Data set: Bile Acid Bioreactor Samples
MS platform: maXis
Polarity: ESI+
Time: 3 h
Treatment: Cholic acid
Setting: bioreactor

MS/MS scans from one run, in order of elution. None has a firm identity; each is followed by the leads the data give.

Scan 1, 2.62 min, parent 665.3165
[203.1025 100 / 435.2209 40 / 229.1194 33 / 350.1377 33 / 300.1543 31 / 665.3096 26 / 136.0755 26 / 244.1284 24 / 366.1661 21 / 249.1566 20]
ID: C30H45N6O11+; most likely C30H44N6O11 as [M+H]+. No structure assigned. Confidence 0.74.
Peaks: 136.0755: C8H10NO+; 244.1284: C10H18N3O4+; 249.1566: C9H21N4O4+; 665.3096: C30H45N6O11+ (precursor)

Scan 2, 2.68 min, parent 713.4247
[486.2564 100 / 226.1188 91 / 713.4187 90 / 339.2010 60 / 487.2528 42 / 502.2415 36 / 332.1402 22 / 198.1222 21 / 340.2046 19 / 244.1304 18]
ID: C32H57N8O10+; most likely C32H56N8O10 as [M+H]+. No structure assigned. A better scan would help confirm this. Confidence 0.86.
Peaks: 226.1188: C10H16N3O3+; 502.2415: C22H36N3O10+; 713.4187: C32H57N8O10+ (precursor)

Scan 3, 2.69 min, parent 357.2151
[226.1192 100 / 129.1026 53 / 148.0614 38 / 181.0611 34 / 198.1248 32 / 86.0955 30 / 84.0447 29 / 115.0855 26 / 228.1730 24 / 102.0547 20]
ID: Best ion formula, uncertain: C16H29N4O5+. Confidence 0.81.
Peaks: 84.0447: C4H6NO+; 86.0955: C5H12N+; 102.0547: C4H8NO2+; 115.0855: C5H11N2O+; 129.1026: C6H13N2O+; 148.0614: C5H10NO4+; 181.0611: C8H9N2O3+; 198.1248: C9H16N3O2+; 226.1192: C10H16N3O3+; 228.1730: C11H22N3O2+

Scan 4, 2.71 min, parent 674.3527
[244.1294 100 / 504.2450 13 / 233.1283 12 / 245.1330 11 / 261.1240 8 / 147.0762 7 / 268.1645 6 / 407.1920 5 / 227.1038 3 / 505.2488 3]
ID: [M+H]+ of C32H47N7O9; a weak lead is CC(N)C(=O)NC(C(=O)N1CCCC1C(=O)NC(Cc1ccc(O)cc1)C(=O)N1CCCC1C(=O)NC(CCC(N)=O)C(=O)O)C(C)C or something close to it. Confidence 0.51.
Ranked candidates for C32H47N7O9 [M+H]+: CC(N)C(=O)NC(C(=O)N1CCCC1C(=O)NC(Cc1ccc(O)cc1)C(=O)N1CCCC1C(=O)NC(CCC(N)=O)C(=O)O)C(C)C, p=51%; something else, p=49%
Peaks: 147.0762: C5H11N2O3+; 233.1283: C13H17N2O2+; 261.1240: C14H17N2O3+

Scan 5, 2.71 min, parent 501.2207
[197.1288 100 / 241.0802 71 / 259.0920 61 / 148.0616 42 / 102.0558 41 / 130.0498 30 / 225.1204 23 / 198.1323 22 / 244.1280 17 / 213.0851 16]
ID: C21H33N4O10+; most likely C21H32N4O10 as [M+H]+. No structure assigned. Confidence 0.85.
Ranked candidates for C21H32N4O10 [M+H]+: CC(C)CC(NC(=O)C1CCC(=O)N1)C(=O)NC(CCC(=O)O)C(=O)NC(CCC(=O)O)C(=O)O (in silico), p=8%; CCC(C)C(NC(=O)C1CCC(=O)N1)C(=O)NC(CCC(=O)O)C(=O)NC(CCC(=O)O)C(=O)O (in silico), p=7%; something else, p=85%
Peaks: 102.0558: C4H8NO2+; 130.0498: C5H8NO3+; 148.0616: C5H10NO4+; 197.1288: C10H17N2O2+; 225.1204: C6H17N4O5+; 244.1280: C10H18N3O4+; 259.0920: C10H15N2O6+

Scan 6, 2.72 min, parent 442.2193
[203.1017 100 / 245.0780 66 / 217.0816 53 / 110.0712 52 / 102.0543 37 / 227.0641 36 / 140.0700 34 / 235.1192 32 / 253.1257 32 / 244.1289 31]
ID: Fragments with one fitting formula: 102.0543 C4H8NO2+. Candidate ion formulas, none certain: C20H32N3O8+ (95% of fragment height).

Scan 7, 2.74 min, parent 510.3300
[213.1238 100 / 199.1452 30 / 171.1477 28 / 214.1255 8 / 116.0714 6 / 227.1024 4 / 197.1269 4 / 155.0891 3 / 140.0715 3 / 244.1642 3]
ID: [M+H]+ of C25H43N5O6; probably CC(C)C(N)C(=O)NC(C(=O)NC(C(=O)N1CCCC1C(=O)N1CCCC1C(=O)O)C(C)C)C(C)C or a near isomer. Confidence 0.75.
Ranked candidates for C25H43N5O6 [M+H]+: CC(C)C(N)C(=O)NC(C(=O)NC(C(=O)N1CCCC1C(=O)N1CCCC1C(=O)O)C(C)C)C(C)C, p=75%; something else, p=25%
Peaks: 116.0714: C5H10NO2+; 199.1452: C10H19N2O2+; 213.1238: C10H17N2O3+

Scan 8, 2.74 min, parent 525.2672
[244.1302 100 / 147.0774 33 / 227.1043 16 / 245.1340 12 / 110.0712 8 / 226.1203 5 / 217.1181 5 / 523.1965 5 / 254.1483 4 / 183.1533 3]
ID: C23H37N6O8+; most likely C23H36N6O8 as [M+H]+. No structure assigned. Class: Polypeptides. Confidence 0.87.
Ranked candidates for C23H36N6O8 [M+H]+: CC(C)CC(NC(=O)CNC(=O)C1CCC(=O)N1)C(=O)N1CCCC1C(=O)NC(CCC(N)=O)C(=O)O (in silico), p=6%; CCC(C)C(NC(=O)CNC(=O)C1CCC(=O)N1)C(=O)N1CCCC1C(=O)NC(CCC(N)=O)C(=O)O (in silico), p=4%; something else, p=90%
Peaks: 110.0712: C5H8N3+; 147.0774: C5H11N2O3+; 244.1302: C10H18N3O4+

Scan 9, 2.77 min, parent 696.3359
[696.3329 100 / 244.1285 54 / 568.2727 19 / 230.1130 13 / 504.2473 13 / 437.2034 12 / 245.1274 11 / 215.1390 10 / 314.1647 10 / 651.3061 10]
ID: C32H47N7NaO9+; most likely C32H47N7O9 as [M+Na]+. No structure assigned. This ion alone may not settle the call. Confidence 0.90.
Peaks: 651.3061: C31H44N6NaO8+ (CH3NO lost); 696.3329: C32H47N7NaO9+ (precursor)

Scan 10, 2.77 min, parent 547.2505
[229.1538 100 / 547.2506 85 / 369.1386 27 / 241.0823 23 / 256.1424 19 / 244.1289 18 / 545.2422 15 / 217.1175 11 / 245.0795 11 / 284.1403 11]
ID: C23H36N6NaO8+; most likely C23H36N6O8 as [M+Na]+. No structure assigned. This ion alone may not settle the call. Confidence 0.84.

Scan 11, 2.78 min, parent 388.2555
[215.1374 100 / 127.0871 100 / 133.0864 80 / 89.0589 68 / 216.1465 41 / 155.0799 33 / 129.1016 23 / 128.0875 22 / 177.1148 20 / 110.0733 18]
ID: Fragments with one fitting formula: 89.0589 C4H9O2+. Often a marker: 89.0589 (polyethylene glycol unit); isomers are possible.

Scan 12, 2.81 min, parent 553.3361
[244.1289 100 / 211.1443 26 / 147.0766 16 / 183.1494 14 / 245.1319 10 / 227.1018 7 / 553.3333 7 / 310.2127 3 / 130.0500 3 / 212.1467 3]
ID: [M+H]+ of C26H44N6O7; a weak lead is CC(C)CC(N)C(=O)N1CCCC1C(=O)NC(C(=O)N1CCCC1C(=O)NC(CCC(N)=O)C(=O)O)C(C)C or something close to it. Confidence 0.54.
Ranked candidates for C26H44N6O7 [M+H]+: CC(C)CC(N)C(=O)N1CCCC1C(=O)NC(C(=O)N1CCCC1C(=O)NC(CCC(N)=O)C(=O)O)C(C)C, p=54%; CCC(C)C(N)C(=O)N1CCCC1C(=O)NC(C(=O)N1CCCC1C(=O)NC(CCC(N)=O)C(=O)O)C(C)C (in silico), p=7%; something else, p=39%
Peaks: 147.0766: C5H11N2O3+; 183.1494: C10H19N2O+; 211.1443: C11H19N2O2+; 244.1289: C10H18N3O4+; 553.3333: C26H45N6O7+ (precursor)

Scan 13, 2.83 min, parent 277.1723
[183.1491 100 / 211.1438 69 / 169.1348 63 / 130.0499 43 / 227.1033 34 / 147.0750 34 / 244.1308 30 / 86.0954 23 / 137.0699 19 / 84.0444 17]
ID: Fragments with one fitting formula: 147.0750 C5H11N2O3+, 86.0954 C5H12N+. Often a marker: 86.0954 (leucine or isoleucine immonium); isomers are possible.

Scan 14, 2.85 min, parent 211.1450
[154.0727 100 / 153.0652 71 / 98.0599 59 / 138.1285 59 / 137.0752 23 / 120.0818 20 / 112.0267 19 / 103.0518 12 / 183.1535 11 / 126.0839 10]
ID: [M+H]+ of C11H18N2O2; a weak lead is Cyclo(proline-leucine), CC(C)CC1NC(=O)C2CCCN2C1=O or something close to it. Class: Carboxylic acids and derivatives. Confidence 0.70.
Ranked candidates for C11H18N2O2 [M+H]+: Cyclo(proline-leucine), CC(C)CC1NC(=O)C2CCCN2C1=O, p=70%; something else, p=30%
Peaks: 98.0599: C5H8NO+; 103.0518: C3H7N2O2+; 120.0818: C8H10N+ (C3H9NO2 lost); 138.1285: C9H16N+ (C2H3NO2 lost); 153.0652: C7H9N2O2+ (C4H10 lost)

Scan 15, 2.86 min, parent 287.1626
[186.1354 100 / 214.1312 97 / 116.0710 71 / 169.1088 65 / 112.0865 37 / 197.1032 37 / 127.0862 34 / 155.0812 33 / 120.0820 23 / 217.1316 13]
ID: Fragments with one fitting formula: 116.0710 C5H10NO2+.

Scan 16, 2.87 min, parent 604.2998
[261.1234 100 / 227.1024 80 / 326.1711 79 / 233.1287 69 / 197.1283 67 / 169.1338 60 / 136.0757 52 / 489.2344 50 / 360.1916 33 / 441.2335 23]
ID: [M+H]+ of C29H41N5O9; probably beta-casochemotide-1, CC(C)C(NC(=O)C1CCCN1C(=O)C(N)Cc1ccc(O)cc1)C(=O)NC(CCC(=O)O)C(=O)N1CCCC1C(=O)O or a near isomer. Confidence 0.74.
Ranked candidates for C29H41N5O9 [M+H]+: beta-casochemotide-1, CC(C)C(NC(=O)C1CCCN1C(=O)C(N)Cc1ccc(O)cc1)C(=O)NC(CCC(=O)O)C(=O)N1CCCC1C(=O)O, p=74%; something else, p=26%
Peaks: 136.0757: C8H10NO+; 169.1338: C9H17N2O+; 197.1283: C10H17N2O2+; 227.1024: C10H15N2O4+; 233.1287: C13H17N2O2+; 261.1234: C14H17N2O3+; 489.2344: C24H33N4O7+

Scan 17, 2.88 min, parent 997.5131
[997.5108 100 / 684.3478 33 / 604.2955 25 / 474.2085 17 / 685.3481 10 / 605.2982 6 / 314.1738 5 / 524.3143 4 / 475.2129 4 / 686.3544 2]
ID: Best ion formula, uncertain: C46H69N12O13+. Confidence 0.58.

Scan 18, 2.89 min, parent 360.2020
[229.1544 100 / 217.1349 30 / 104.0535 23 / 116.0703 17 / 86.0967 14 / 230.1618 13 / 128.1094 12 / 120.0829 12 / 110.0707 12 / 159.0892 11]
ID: Fragments with one fitting formula: 116.0703 C5H10NO2+, 86.0967 C5H12N+.

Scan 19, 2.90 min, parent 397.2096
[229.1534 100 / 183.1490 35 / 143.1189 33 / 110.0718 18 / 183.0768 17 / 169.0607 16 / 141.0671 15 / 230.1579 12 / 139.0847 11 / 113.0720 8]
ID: C18H29N4O6+; most likely C18H28N4O6 as [M+H]+. No structure assigned. Class: Polypeptides. A better scan would help confirm this. Confidence 0.90.
Ranked candidates for C18H28N4O6 [M+H]+: CCC(C)C(NC(=O)C1CCCN1C(=O)CNC(=O)C1CCC(=O)N1)C(=O)O (in silico), p=11%; CC(C)CC(NC(=O)C1CCCN1C(=O)CNC(=O)C1CCC(=O)N1)C(=O)O (in silico), p=6%; something else, p=83%
Peaks: 110.0718: C5H8N3+; 113.0720: C5H9N2O+; 139.0847: C7H11N2O+; 141.0671: C6H9N2O2+; 143.1189: C7H15N2O+; 169.0607: C7H9N2O3+; 183.0768: C8H11N2O3+; 183.1490: C10H19N2O+; 229.1534: C11H21N2O3+

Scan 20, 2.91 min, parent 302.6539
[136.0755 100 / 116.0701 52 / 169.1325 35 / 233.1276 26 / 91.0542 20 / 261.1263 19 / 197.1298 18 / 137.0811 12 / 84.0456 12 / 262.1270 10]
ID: Fragments with one fitting formula: 84.0456 C4H6NO+.

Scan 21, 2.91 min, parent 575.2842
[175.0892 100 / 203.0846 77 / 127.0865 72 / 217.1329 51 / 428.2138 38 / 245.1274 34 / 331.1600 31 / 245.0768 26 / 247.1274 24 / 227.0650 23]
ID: C27H39N6O8+; most likely C27H38N6O8 as [M+H]+. No structure assigned. Confidence 0.88.
Ranked candidates for C27H38N6O8 [M+H]+: CC(NC(=O)CNC(=O)C1CCCN1C(=O)C1CCCN1C(=O)C(N)Cc1ccccc1)C(=O)NC(CO)C(=O)O (in silico), p=14%; NC(=O)CCC(NC(=O)C1CCCN1C(=O)C1CCCN1C(=O)C(N)Cc1ccccc1)C(=O)NC(CO)C(=O)O, p=7%; something else, p=79%
Peaks: 127.0865: C6H11N2O+; 203.0846: C16H11+; 217.1329: C13H17N2O+; 245.1274: C14H17N2O2+

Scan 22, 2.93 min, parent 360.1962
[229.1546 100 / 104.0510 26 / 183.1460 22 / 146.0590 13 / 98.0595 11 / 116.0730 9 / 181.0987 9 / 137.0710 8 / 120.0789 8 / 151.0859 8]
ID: Best ion formula, uncertain: C16H30N3O4S+. Confidence 0.65.
Ranked candidates for C16H29N3O4S [M+H]+: Met-Pro-Ile, CCC(C)C(NC(=O)C1CCCN1C(=O)C(N)CCSC)C(=O)O, p=38%; Met-Pro-Leu, CSCCC(N)C(=O)N1CCCC1C(=O)NC(CC(C)C)C(=O)O, p=9%; CSCCC(N)C(=O)NCC1CCC(C(=O)NC(C)C(=O)O)CC1, p=4%; CSCCC(N)C(=O)N1CCC(C(=O)NC(C(=O)O)C(C)C)CC1, p=4%; something else, p=45%
Peaks: 98.0595: C5H8NO+; 120.0789: C8H10N+; 137.0710: C7H9N2O+; 146.0590: C9H8NO+; 151.0859: C8H11N2O+; 229.1546: C11H21N2O3+

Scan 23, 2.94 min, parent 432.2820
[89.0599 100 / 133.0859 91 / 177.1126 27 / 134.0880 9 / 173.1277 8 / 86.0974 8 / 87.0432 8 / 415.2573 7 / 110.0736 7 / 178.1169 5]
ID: [M+NH4]+ of C18H38O10, probably Nonaethylene glycol, OCCOCCOCCOCCOCCOCCOCCOCCOCCO. Confidence 0.84.
Ranked candidates for C18H38O10 [M+NH4]+: Nonaethylene glycol, OCCOCCOCCOCCOCCOCCOCCOCCOCCO, p=84%; something else, p=16%
Peaks: 87.0432: C4H7O2+; 89.0599: C4H9O2+ (*CCOCCO); 133.0859: C6H13O3+ (*CCOCCOCCO); 177.1126: C8H17O4+ (*CCOCCOCCOCCO); 415.2573: C18H39O10+ (NH3 lost)

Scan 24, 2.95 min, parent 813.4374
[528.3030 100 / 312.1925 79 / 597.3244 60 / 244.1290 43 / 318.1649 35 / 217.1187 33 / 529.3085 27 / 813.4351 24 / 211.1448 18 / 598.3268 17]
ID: C36H61N8O13+; most likely C36H60N8O13 as [M+H]+. No structure assigned. Confidence 0.80.
Peaks: 211.1448: C11H19N2O2+; 813.4351: C36H61N8O13+ (precursor)

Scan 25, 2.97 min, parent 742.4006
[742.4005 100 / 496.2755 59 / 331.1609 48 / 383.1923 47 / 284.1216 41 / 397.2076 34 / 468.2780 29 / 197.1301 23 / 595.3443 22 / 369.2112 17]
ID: [M+H]+ of C33H55N7O12; a weak lead is CCC(C)C(NC(=O)C(CCC(=O)O)NC(=O)CNC(=O)C1CCCN1C(=O)C(N)C(C)C)C(=O)NC(C(=O)NC(CCC(=O)O)C(=O)O)C(C)C or something close to it. Confidence 0.51.
Ranked candidates for C33H55N7O12 [M+H]+: CCC(C)C(NC(=O)C(CCC(=O)O)NC(=O)CNC(=O)C1CCCN1C(=O)C(N)C(C)C)C(=O)NC(C(=O)NC(CCC(=O)O)C(=O)O)C(C)C, p=29%; something else, p=71%

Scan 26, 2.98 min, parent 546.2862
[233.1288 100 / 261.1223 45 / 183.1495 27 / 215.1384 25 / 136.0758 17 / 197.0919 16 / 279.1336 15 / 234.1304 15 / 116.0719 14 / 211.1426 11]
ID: [M+H]+ of C27H39N5O7; a weak lead is CC(N)C(=O)NC(C(=O)N1CCCC1C(=O)NC(Cc1ccc(O)cc1)C(=O)N1CCCC1C(=O)O)C(C)C or something close to it. A better scan would help confirm this. Confidence 0.57.
Ranked candidates for C27H39N5O7 [M+H]+: CC(N)C(=O)NC(C(=O)N1CCCC1C(=O)NC(Cc1ccc(O)cc1)C(=O)N1CCCC1C(=O)O)C(C)C, p=57%; something else, p=43%
Peaks: 116.0719: C5H10NO2+; 136.0758: C8H10NO+; 183.1495: C10H19N2O+; 197.0919: C9H13N2O3+; 215.1384: C10H19N2O3+; 233.1288: C13H17N2O2+; 279.1336: C14H19N2O4+

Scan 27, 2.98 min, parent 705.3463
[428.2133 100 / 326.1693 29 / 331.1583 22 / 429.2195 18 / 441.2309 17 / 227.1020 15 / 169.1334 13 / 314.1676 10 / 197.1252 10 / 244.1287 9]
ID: No annotation.

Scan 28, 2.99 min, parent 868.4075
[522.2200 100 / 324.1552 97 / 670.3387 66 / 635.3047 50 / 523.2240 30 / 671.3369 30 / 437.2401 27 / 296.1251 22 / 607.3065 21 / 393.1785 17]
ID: Best ion formula, uncertain: C37H58N9O15+. Confidence 0.79.

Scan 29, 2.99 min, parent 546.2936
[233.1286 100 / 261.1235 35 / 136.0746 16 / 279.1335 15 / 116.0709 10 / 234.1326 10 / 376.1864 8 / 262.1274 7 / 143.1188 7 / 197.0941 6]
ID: [M+H]+ of C27H39N5O7; a weak lead is CC(N)C(=O)NC(C(=O)N1CCCC1C(=O)NC(Cc1ccc(O)cc1)C(=O)N1CCCC1C(=O)O)C(C)C or something close to it. Confidence 0.62.
Ranked candidates for C27H39N5O7 [M+H]+: CC(N)C(=O)NC(C(=O)N1CCCC1C(=O)NC(Cc1ccc(O)cc1)C(=O)N1CCCC1C(=O)O)C(C)C, p=62%; something else, p=38%
Peaks: 116.0709: C5H10NO2+; 136.0746: C8H10NO+; 143.1188: C7H15N2O+; 233.1286: C13H17N2O2+; 261.1235: C14H17N2O3+; 279.1335: C14H19N2O4+

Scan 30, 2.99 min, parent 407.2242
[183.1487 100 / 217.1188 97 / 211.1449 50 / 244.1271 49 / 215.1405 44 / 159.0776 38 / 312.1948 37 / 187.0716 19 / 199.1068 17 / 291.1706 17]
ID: Best ion formula, uncertain: C18H32N4NaO5+. This ion alone may not settle the call. Confidence 0.65.

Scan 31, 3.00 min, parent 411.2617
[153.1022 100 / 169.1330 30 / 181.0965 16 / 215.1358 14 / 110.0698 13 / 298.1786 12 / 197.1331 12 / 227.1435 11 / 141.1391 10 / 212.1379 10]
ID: Fragments with one fitting formula: 141.1391 C8H17N2+.

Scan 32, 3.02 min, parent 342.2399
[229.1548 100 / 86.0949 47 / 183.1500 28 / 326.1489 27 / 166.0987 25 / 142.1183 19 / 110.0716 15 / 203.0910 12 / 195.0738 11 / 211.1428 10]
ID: [M+H]+ of C17H31N3O4; a weak lead is diprotin A, CCC(C)C(N)C(=O)N1CCCC1C(=O)NC(C(=O)O)C(C)CC or something close to it. Confidence 0.58.
Ranked candidates for C17H31N3O4 [M+H]+: diprotin A, CCC(C)C(N)C(=O)N1CCCC1C(=O)NC(C(=O)O)C(C)CC, p=22%; Leu-Pro-Ile, CCC(C)C(NC(=O)C1CCCN1C(=O)C(N)CC(C)C)C(=O)O, p=3%; something else, p=75%
Peaks: 86.0949: C5H12N+; 110.0716: C5H8N3+; 183.1500: C10H19N2O+; 211.1428: C11H19N2O2+; 229.1548: C11H21N2O3+

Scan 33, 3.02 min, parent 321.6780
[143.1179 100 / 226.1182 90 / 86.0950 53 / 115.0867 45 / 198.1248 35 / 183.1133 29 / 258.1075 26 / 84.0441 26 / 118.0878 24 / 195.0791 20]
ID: Fragments with one fitting formula: 118.0878 C5H12NO2+, 115.0867 C5H11N2O+, 86.0950 C5H12N+. Often a marker: 86.0950 (leucine or isoleucine immonium); isomers are possible.

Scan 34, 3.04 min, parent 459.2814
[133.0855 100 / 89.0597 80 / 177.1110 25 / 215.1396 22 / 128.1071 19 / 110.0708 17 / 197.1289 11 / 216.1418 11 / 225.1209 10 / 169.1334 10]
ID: [M+H]+ of C20H42O11, probably decaethylene glycol, OCCOCCOCCOCCOCCOCCOCCOCCOCCOCCO. A better scan would help confirm this. Confidence 0.77.
Ranked candidates for C20H42O11 [M+H]+: decaethylene glycol, OCCOCCOCCOCCOCCOCCOCCOCCOCCOCCO, p=77%; something else, p=23%
Peaks: 89.0597: C4H9O2+ (*CCOCCO); 133.0855: C6H13O3+ (*CCOCCOCCO); 177.1110: C8H17O4+ (*CCOCCOCCOCCO)
